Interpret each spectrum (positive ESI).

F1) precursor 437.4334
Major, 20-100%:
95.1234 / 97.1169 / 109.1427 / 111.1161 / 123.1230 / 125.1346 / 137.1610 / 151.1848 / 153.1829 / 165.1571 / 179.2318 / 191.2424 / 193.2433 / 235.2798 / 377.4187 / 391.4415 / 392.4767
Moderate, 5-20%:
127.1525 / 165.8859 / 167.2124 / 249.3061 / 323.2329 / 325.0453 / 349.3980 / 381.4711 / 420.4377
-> The ion is C29H57O2+. A better scan would help confirm this. Much of the strong signal is not assigned to this ion. Retention time: 40.1 min.

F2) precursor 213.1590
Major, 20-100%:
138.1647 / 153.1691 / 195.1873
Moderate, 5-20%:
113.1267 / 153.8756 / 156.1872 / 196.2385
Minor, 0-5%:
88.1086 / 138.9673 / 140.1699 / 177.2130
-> Ion formula probably C11H21N2O2+. Much of the strong signal is not assigned to this ion. Retention time: 40.2 min.

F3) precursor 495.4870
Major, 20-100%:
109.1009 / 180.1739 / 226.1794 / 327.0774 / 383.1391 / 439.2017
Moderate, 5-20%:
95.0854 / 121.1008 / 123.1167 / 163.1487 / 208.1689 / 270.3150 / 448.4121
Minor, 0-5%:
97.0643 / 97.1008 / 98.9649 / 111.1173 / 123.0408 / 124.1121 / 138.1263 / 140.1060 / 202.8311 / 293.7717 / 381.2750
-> The ion is C31H63N2O2+. A better scan would help confirm this. Much of the strong signal is not assigned to this ion. Retention time: 40.3 min.

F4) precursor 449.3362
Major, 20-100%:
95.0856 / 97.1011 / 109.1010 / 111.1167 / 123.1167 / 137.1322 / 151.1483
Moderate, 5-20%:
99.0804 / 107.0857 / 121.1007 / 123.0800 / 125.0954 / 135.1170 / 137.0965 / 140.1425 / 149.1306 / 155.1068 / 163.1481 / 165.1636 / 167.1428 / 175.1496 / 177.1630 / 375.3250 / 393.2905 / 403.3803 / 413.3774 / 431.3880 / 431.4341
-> Low-mass fragments fit 165.1636 C12H21+, 151.1483 C11H19+, 137.1322 C10H17+, 123.1167 C9H15+, 111.1167 C8H15+, 109.1010 C8H13+, 97.1011 C7H13+, 95.0856 C7H11+. Candidate ion formulas, none certain: C26H45N2O4+ (93% of fragment height). Top candidate: [M+H]+ of C26H44N2O4. Retention time: 40.4 min.

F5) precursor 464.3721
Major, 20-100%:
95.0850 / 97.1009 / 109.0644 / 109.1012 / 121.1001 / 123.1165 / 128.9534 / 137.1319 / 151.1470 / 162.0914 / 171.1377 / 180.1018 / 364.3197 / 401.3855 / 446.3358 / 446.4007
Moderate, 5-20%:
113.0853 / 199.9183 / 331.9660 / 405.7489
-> Ion formula probably C28H50NO4+. Retention time: 40.5 min.

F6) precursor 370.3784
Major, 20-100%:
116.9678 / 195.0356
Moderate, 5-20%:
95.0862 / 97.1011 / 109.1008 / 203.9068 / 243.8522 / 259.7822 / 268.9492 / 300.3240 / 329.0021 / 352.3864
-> Low-mass fragments fit 109.1008 C8H13+, 97.1011 C7H13+. Retention time: 40.6 min.

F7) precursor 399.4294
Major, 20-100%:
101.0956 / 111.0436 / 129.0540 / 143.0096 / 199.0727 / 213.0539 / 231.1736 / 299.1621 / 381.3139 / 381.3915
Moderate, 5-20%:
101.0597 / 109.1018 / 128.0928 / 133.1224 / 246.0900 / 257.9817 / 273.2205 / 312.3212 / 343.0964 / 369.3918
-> Low-mass fragments fit 133.1224 C7H17O2+, 111.0436 C6H7O2+, 101.0597 C5H9O2+. Retention time: 40.6 min.

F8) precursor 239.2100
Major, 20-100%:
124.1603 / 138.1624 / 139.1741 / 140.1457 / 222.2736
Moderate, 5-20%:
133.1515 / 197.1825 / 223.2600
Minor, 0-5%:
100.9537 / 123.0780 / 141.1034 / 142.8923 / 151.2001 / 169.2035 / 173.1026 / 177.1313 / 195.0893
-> The ion is C14H27N2O+. A better scan would help confirm this. Much of the strong signal is not assigned to this ion. Retention time: 40.8 min.

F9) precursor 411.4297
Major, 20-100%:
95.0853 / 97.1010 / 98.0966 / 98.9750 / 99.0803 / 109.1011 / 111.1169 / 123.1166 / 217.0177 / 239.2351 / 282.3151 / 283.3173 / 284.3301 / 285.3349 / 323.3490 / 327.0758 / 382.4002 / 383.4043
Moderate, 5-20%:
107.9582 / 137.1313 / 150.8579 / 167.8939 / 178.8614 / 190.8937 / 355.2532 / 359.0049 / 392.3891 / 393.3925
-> Low-mass fragments fit 123.1166 C9H15+, 111.1169 C8H15+, 109.1011 C8H13+, 99.0803 C6H11O+, 98.0966 C6H12N+, 97.1010 C7H13+, 95.0853 C7H11+. Retention time: 40.8 min.

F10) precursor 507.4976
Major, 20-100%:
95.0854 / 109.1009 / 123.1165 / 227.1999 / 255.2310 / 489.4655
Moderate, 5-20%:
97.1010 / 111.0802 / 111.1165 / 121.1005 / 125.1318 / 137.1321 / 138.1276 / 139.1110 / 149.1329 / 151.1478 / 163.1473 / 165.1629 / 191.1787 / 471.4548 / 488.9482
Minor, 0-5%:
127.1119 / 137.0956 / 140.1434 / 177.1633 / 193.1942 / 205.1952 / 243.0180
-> Low-mass fragments fit 163.1473 C12H19+, 151.1478 C11H19+, 137.1321 C10H17+, 123.1165 C9H15+, 111.1165 C8H15+, 109.1009 C8H13+, 97.1010 C7H13+, 95.0854 C7H11+. Retention time: 41.0 min.

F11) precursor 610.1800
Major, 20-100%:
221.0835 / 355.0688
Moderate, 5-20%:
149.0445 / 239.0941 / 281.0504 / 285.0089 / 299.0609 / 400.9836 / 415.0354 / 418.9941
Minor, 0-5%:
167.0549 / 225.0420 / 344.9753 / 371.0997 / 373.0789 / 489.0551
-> Reads as siloxane background ion. Retention time: 41.1 min.

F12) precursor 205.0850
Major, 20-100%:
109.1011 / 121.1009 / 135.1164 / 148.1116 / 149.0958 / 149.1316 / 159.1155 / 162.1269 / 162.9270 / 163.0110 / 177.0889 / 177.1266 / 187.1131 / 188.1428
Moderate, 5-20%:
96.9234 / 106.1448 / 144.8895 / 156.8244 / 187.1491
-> Ion formula probably C12H13O3+. This spectrum alone may not be enough to confirm it. Retention time: 41.2 min.

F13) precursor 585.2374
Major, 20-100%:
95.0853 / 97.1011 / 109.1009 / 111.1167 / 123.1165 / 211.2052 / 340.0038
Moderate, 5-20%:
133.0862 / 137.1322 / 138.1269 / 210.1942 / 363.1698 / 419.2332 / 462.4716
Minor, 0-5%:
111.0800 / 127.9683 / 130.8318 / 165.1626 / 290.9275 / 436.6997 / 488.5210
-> Low-mass fragments fit 138.1269 C9H16N+, 137.1322 C10H17+, 133.0862 C6H13O3+, 123.1165 C9H15+, 111.1167 C8H15+, 109.1009 C8H13+, 97.1011 C7H13+, 95.0853 C7H11+. Retention time: 41.2 min.

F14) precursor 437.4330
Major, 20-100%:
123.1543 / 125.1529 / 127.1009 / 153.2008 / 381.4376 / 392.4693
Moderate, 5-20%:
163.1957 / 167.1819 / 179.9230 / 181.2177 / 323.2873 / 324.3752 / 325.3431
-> The ion is C29H57O2+. A better scan would help confirm this. Much of the strong signal is not assigned to this ion. Retention time: 41.2 min.

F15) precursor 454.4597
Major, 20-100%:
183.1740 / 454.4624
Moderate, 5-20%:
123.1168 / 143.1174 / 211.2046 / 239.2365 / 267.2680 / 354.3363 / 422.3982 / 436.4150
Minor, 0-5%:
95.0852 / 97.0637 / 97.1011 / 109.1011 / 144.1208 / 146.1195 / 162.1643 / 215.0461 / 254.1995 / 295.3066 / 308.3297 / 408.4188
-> Ion formula probably C29H60NO2+. Another ion of the same compound would help confirm this. Retention time: 41.5 min.

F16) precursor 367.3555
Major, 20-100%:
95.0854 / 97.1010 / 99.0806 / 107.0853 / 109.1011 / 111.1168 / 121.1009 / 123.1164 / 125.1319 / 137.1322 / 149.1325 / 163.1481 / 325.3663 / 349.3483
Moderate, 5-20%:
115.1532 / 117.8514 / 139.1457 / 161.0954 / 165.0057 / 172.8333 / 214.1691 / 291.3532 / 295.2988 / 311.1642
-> Ion C24H47O2+, likely [M+H]+ of C24H46O2; structure open. Retention time: 41.6 min.

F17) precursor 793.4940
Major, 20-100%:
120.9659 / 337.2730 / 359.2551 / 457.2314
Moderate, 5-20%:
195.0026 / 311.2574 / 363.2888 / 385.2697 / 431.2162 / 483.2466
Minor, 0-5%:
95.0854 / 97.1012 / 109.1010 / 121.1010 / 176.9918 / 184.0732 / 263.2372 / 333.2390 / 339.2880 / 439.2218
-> Ion formula probably C42H75NaO10P+. Retention time: 41.7 min.

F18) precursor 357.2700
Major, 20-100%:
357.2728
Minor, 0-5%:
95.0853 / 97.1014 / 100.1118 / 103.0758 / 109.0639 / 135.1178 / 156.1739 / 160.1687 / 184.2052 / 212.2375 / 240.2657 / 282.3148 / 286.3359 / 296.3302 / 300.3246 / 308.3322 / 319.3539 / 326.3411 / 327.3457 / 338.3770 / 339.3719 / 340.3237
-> Low-mass fragments fit 160.1687 C9H22NO+, 156.1739 C10H22N+, 103.0758 C5H11O2+, 100.1118 C6H14N+, 97.1014 C7H13+, 95.0853 C7H11+. Retention time: 41.7 min.

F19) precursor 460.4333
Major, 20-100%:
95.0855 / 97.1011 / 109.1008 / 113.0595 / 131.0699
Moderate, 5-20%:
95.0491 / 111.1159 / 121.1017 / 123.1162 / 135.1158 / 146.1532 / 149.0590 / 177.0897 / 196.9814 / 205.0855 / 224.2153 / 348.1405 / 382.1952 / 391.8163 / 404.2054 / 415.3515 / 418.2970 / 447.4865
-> Low-mass fragments fit 146.1532 C8H20NO+, 131.0699 C6H11O3+, 123.1162 C9H15+, 113.0595 C6H9O2+, 109.1008 C8H13+, 97.1011 C7H13+, 95.0855 C7H11+, 95.0491 C6H7O+. Candidate ion formulas, none certain: C27H58NO4+ (69% of fragment height). Retention time: 41.8 min.

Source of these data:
Organism: Homo sapiens
MS platform: LTQ Orbitrap Velos
Method: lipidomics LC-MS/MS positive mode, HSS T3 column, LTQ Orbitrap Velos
Material: primary human airway epithelial cells
Time: 36 h
Treatment: icMERS-CoV infection
Dataset: Primary human airway epithelial cells lipidome response to an icMERS coronavirus MHAE003
Tags: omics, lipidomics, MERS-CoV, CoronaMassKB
